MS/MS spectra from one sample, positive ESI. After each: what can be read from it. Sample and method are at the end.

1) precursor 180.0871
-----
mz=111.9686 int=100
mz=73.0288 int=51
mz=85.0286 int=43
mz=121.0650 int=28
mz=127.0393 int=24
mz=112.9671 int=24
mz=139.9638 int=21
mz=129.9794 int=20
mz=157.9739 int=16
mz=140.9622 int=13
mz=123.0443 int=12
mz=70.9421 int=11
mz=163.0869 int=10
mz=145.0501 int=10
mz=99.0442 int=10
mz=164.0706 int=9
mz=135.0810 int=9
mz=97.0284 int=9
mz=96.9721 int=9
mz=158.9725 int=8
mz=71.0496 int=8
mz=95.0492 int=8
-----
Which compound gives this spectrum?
C6H14NO5+; most likely C6H10O5 as [M+NH4]+. No structure assigned. Much of the strong signal is not assigned to this ion. Retention time: 6 s.

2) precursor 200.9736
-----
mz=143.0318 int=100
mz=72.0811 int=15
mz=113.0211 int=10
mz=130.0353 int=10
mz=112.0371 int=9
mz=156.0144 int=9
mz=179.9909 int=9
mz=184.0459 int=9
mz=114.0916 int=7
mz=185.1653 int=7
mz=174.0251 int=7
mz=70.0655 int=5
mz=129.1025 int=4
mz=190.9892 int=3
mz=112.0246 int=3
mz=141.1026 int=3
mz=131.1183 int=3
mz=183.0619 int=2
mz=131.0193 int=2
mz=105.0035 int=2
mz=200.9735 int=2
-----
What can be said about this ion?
No annotation. Retention time: 13 s.

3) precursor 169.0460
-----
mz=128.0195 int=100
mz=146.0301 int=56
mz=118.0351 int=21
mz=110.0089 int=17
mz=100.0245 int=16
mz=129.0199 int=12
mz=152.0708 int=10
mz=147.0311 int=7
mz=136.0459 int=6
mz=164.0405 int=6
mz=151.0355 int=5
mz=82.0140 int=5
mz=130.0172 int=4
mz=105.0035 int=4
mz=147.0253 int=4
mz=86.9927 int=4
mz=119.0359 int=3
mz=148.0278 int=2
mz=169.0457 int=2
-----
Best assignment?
Likely magnesium adduct ion: MgC5H9N2O3+. This scan alone may not settle the call. Estimated probability 0.91. Retention time: 13 s.

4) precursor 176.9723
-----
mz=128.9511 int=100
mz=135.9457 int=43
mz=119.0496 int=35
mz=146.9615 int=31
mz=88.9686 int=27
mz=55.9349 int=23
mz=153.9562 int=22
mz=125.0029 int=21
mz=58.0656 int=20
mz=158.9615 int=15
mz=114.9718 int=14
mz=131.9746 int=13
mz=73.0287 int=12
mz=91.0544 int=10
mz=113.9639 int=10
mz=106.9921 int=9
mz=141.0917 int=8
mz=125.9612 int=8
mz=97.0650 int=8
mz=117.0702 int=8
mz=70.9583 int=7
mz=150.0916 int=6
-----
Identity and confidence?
Reads as inorganic or metal-containing ion. Estimated probability 0.80. Retention time: 7 s.

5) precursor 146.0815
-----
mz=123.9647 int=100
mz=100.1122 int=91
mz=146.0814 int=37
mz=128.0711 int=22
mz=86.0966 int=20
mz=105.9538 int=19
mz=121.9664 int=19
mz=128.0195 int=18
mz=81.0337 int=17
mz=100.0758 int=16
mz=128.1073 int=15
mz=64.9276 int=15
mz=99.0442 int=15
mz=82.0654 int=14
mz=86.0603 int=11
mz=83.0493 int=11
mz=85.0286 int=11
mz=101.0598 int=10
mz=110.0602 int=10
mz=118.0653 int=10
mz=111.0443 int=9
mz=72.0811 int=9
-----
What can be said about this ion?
C6H12NO3+; most likely C6H11NO3 as [M+H]+. No structure assigned. Much of the strong signal is not assigned to this ion. Retention time: 7 s.

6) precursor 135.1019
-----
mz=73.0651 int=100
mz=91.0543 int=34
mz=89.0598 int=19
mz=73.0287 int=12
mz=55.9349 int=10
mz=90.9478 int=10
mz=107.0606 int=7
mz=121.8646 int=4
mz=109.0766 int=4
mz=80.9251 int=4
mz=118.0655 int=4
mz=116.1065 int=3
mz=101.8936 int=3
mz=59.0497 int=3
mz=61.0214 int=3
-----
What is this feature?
Tentatively 2-(2-Ethoxyethoxy)ethanol, CCOCCOCCO (C6H14O3, [M+H]+). Class: Organooxygen compounds. Estimated probability 0.51. Retention time: 12 s.
Chance of each structure for C6H14O3 [M+H]+: 2-(2-Ethoxyethoxy)ethanol, CCOCCOCCO: 0.51; something else: 0.49
Fragment ions: 73.0287 = C3H5O2+; 73.0651 = C4H9O+; 89.0598 = C4H9O2+

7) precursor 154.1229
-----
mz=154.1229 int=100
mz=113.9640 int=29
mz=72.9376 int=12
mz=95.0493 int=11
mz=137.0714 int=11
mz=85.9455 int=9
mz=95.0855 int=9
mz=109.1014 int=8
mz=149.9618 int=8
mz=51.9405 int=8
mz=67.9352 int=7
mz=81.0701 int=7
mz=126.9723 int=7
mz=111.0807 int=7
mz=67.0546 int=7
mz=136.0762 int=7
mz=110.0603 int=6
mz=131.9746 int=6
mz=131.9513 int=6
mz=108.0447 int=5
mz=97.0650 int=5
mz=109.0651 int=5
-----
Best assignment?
Tentative composition C9H16NO+. Retention time: 7 s.

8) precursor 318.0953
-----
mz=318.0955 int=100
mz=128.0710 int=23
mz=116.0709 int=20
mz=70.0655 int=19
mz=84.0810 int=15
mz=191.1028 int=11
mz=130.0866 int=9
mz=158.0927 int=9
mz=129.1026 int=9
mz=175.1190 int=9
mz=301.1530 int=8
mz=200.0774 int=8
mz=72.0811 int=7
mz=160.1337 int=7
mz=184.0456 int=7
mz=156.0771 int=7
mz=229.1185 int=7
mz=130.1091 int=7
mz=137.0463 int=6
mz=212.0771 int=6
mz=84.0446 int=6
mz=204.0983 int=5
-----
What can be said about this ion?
By mass alone: 160.1337 C8H18NO2+, 158.0927 C6H12N3O2+, 156.0771 C6H10N3O2+, 130.0866 C6H12NO2+, 129.1026 C6H13N2O+, 128.0710 C6H10NO2+, 116.0709 C5H10NO2+, 84.0810 C5H10N+, 84.0446 C4H6NO+, 72.0811 C4H10N+, 70.0655 C4H8N+. Retention time: 18 s.

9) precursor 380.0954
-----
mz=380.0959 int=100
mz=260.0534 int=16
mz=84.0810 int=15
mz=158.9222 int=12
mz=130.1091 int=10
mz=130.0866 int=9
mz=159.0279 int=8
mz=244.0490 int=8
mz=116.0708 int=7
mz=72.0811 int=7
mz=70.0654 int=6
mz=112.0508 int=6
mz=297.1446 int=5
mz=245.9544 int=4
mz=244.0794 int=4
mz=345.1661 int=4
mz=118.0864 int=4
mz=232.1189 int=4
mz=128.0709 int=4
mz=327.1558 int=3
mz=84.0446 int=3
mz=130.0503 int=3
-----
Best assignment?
By mass alone: 130.0866 C6H12NO2+, 130.0503 C5H8NO3+, 128.0709 C6H10NO2+, 118.0864 C5H12NO2+, 116.0708 C5H10NO2+, 84.0810 C5H10N+, 84.0446 C4H6NO+, 72.0811 C4H10N+, 70.0654 C4H8N+. Retention time: 15 s.

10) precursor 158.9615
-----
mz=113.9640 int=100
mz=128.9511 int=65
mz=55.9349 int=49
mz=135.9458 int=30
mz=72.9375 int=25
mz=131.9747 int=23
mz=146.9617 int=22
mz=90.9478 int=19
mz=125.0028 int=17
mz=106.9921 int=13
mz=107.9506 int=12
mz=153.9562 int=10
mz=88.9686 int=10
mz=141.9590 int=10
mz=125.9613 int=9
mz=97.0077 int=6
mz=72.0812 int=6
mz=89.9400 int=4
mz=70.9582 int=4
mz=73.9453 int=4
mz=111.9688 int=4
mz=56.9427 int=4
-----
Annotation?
Reads as inorganic or metal-containing ion. Estimated probability 0.80. Retention time: 3 s.

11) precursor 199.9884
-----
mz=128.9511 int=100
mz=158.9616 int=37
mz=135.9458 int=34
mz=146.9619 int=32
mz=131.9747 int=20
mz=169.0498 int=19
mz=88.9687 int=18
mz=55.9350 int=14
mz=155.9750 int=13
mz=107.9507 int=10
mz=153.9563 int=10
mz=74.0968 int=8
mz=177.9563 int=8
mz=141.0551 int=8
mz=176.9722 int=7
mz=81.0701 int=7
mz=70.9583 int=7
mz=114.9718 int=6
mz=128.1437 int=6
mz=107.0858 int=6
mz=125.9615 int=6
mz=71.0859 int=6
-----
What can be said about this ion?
Reads as inorganic or metal-containing ion. Estimated probability 0.80. Retention time: 5 s.

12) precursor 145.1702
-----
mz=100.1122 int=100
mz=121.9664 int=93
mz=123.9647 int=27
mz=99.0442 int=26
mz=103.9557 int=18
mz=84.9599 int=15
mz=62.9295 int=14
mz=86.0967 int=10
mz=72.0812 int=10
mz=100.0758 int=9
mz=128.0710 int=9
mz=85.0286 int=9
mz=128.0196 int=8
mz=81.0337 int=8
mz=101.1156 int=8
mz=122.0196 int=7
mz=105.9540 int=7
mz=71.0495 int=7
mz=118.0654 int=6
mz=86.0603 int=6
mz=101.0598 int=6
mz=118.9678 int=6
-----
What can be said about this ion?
C8H21N2+; most likely C8H20N2 as [M+H]+. No structure assigned. Much of the strong signal is not assigned to this ion. Retention time: 5 s.

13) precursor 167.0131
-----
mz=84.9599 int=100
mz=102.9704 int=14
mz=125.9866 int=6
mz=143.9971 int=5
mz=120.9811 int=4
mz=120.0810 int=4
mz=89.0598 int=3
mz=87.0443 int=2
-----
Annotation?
Reads as inorganic or metal-containing ion. Estimated probability 0.80. Retention time: 4 s.

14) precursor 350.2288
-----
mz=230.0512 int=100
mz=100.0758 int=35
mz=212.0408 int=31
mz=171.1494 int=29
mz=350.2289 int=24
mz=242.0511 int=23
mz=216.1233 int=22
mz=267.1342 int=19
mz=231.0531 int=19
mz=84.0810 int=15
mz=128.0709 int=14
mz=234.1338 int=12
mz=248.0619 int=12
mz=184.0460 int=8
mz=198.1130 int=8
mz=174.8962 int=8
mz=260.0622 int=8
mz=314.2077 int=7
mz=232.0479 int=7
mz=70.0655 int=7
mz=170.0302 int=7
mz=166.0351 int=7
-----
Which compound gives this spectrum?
Tentative composition C15H32N3O6+. This scan alone may not settle the call. Much of the strong signal is not assigned to this ion. Retention time: 14 s.

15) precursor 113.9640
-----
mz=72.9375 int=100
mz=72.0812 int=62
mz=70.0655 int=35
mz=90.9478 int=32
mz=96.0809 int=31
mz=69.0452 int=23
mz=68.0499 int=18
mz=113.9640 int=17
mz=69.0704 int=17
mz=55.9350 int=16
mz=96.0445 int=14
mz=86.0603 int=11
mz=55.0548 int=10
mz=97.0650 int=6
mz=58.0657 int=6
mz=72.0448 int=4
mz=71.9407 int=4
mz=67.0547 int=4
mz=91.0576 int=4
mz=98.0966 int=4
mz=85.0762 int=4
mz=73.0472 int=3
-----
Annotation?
Likely iron adduct ion: FeC2H4NO+. This scan alone may not settle the call. Estimated probability 0.95. Retention time: 4 s.

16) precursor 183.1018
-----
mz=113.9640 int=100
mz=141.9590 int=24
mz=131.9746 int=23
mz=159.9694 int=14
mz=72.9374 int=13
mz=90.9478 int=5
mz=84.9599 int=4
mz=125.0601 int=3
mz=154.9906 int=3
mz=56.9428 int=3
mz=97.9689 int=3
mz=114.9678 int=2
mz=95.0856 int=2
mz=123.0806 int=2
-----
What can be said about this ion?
Reads as inorganic or metal-containing ion. Estimated probability 0.80. Retention time: 8 s.

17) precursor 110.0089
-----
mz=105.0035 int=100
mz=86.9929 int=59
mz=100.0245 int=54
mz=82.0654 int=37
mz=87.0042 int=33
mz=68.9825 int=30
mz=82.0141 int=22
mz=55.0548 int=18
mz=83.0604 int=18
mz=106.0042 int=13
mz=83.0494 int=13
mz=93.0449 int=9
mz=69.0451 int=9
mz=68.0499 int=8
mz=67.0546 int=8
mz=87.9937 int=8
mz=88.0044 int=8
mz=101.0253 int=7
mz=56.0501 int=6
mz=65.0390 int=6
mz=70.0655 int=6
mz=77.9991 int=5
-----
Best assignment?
Likely magnesium adduct ion: MgC3H4NO2+. Estimated probability 0.79. Retention time: 4 s.

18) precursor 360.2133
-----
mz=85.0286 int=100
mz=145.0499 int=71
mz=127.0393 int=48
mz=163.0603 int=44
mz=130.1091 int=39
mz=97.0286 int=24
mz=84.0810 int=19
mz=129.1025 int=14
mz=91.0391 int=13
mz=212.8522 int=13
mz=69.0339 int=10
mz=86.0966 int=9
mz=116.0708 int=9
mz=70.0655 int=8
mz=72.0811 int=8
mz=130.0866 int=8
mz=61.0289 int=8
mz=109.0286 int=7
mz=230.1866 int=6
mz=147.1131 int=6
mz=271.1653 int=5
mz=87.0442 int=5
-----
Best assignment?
Tentative composition C16H30N3O6+. Estimated probability 0.58. Retention time: 15 s.
Fragment ions: 61.0289 = C2H5O2+; 69.0339 = C4H5O+; 70.0655 = C4H8N+; 72.0811 = C4H10N+; 84.0810 = C5H10N+; 85.0286 = C4H5O2+; 86.0966 = C5H12N+; 87.0442 = C4H7O2+; 91.0391 = C3H7O3+; 97.0286 = C5H5O2+; 109.0286 = C6H5O2+; 116.0708 = C5H10NO2+; 127.0393 = C6H7O3+; 129.1025 = C6H13N2O+; 130.0866 = C6H12NO2+; 145.0499 = C6H9O4+; 147.1131 = C6H15N2O2+; 163.0603 = C6H11O5+; 230.1866 = C11H24N3O2+; 271.1653 = C13H23N2O4+

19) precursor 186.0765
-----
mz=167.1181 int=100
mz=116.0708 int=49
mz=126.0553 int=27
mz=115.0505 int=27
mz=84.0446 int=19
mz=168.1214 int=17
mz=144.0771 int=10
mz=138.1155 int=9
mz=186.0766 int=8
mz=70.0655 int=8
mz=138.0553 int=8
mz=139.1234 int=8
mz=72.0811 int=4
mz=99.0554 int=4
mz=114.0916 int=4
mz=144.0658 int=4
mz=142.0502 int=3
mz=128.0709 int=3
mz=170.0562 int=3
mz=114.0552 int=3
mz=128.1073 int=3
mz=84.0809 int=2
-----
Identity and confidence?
Composition C8H12NO4+; not identified further. Much of the strong signal is not assigned to this ion. Retention time: 19 s.

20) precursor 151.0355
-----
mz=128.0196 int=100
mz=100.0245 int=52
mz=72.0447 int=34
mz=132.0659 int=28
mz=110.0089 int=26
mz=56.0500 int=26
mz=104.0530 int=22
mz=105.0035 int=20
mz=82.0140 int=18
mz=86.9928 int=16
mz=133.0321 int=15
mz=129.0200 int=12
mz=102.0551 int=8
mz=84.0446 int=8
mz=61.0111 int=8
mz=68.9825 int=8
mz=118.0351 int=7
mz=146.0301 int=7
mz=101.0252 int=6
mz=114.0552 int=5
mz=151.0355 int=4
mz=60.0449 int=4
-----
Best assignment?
Likely magnesium adduct ion: MgC5H7N2O2+. This scan alone may not settle the call. Estimated probability 0.77. Retention time: 15 s.

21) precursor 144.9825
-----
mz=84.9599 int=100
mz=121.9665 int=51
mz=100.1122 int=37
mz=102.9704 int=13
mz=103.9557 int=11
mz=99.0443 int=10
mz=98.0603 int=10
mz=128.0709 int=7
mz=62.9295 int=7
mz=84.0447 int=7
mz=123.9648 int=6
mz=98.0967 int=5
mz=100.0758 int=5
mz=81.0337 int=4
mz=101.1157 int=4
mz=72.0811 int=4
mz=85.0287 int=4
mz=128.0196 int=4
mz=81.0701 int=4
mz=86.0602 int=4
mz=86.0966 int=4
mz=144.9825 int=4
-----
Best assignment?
Reads as inorganic or metal-containing ion. This scan alone may not settle the call. Estimated probability 0.78. Retention time: 11 s.

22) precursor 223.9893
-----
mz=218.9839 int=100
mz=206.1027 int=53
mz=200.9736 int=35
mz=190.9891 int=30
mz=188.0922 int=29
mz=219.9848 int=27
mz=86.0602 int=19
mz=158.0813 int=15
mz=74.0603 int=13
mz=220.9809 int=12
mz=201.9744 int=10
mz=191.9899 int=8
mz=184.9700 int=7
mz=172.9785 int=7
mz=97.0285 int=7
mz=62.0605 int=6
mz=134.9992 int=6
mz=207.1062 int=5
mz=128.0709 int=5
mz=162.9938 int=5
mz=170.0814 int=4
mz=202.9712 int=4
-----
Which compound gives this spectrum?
No confident match or formula. Retention time: 13 s.

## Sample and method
Sample origin: Homo sapiens
Acquired on: Q Exactive
Study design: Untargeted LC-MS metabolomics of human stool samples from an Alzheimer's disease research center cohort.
Material: stool
Study: U19 Stanford ADRC Samples
